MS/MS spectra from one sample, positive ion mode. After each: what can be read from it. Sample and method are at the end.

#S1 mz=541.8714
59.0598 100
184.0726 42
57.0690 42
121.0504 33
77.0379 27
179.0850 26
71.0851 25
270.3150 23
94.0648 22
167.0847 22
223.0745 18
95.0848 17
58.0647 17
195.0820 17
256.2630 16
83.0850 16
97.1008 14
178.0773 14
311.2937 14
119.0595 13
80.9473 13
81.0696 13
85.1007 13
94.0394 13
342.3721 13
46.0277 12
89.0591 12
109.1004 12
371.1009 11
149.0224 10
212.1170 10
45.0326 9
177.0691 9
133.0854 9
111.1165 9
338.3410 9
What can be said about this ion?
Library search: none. No confident formula. By mass alone: 111.1165 C8H15+, 97.1008 C7H13+, 94.0648 C6H8N+, 81.0696 C6H9+. Eluted at 18.4 min.

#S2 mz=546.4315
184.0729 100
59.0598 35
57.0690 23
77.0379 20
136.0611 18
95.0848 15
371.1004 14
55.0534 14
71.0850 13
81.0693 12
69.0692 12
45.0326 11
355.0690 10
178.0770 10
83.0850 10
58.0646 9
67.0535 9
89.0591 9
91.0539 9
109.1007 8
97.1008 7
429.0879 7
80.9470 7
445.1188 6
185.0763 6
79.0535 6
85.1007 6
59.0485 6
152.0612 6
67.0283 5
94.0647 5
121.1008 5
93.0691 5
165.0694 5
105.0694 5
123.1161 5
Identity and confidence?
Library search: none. No confident formula. By mass alone: 97.1008 C7H13+, 91.0539 C7H7+. Eluted at 18.3 min.

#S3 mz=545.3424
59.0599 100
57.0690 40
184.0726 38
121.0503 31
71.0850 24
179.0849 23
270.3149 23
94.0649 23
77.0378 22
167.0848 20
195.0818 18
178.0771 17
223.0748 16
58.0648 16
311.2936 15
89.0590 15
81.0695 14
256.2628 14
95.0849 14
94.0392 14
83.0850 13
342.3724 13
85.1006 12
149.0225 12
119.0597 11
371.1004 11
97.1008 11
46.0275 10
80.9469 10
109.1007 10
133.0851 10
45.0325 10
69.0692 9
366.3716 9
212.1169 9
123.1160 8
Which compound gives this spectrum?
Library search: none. No confident formula. By mass alone: 97.1008 C7H13+, 94.0649 C6H8N+, 81.0695 C6H9+, 58.0648 C3H8N+. Eluted at 18.3 min.

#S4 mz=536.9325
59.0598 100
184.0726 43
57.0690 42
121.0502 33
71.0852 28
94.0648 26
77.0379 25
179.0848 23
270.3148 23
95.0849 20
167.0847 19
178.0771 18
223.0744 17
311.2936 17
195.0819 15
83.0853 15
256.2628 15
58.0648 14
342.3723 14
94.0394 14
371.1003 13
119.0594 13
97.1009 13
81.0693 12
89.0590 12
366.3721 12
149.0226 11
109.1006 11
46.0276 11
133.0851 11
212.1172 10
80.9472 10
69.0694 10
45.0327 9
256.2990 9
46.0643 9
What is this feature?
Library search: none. No confident formula. By mass alone: 97.1009 C7H13+, 94.0648 C6H8N+, 83.0853 C6H11+, 71.0852 C5H11+, 58.0648 C3H8N+. Eluted at 18.3 min.

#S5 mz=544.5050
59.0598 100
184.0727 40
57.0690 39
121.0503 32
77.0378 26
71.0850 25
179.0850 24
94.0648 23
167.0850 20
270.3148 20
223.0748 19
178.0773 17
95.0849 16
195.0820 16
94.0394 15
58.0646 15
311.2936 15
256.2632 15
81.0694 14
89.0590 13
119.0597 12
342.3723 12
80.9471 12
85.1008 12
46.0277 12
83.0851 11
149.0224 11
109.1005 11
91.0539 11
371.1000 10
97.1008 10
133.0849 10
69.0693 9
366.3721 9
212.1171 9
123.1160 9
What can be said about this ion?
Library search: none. No confident formula. By mass alone: 97.1008 C7H13+, 94.0648 C6H8N+, 91.0539 C7H7+, 85.1008 C6H13+. Eluted at 18.3 min.

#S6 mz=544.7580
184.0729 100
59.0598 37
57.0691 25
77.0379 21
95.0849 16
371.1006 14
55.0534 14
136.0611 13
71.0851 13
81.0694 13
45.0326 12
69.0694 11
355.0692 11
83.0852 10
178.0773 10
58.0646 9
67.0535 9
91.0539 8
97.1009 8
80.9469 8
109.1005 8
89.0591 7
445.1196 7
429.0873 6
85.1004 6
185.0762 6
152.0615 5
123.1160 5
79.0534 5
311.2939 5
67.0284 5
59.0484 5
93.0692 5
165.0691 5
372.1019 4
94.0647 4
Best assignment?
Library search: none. No confident formula. By mass alone: 97.1009 C7H13+, 91.0539 C7H7+, 83.0852 C6H11+. Eluted at 18.3 min.

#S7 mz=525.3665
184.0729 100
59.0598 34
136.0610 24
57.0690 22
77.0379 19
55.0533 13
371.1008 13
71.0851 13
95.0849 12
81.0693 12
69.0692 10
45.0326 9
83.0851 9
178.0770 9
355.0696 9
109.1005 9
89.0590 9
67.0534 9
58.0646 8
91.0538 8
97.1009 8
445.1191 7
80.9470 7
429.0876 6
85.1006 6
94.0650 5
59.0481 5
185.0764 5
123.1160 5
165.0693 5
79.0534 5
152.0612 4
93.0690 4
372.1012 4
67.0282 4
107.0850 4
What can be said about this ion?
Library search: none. No confident formula. By mass alone: 97.1009 C7H13+, 94.0650 C6H8N+. Eluted at 18.3 min.

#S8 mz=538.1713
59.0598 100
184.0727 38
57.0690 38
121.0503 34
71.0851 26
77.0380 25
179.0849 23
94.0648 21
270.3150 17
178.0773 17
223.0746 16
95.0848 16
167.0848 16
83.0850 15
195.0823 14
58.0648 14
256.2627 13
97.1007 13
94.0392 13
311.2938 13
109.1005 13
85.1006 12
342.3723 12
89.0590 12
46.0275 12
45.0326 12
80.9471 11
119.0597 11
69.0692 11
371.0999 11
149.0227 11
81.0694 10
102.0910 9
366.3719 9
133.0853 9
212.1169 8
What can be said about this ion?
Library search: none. No confident formula. By mass alone: 102.0910 C5H12NO+, 94.0648 C6H8N+, 58.0648 C3H8N+. Eluted at 18.3 min.

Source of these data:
Species named by the depositors: Water
Method: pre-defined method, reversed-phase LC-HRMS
Material: river water passive sampler extract
Accession: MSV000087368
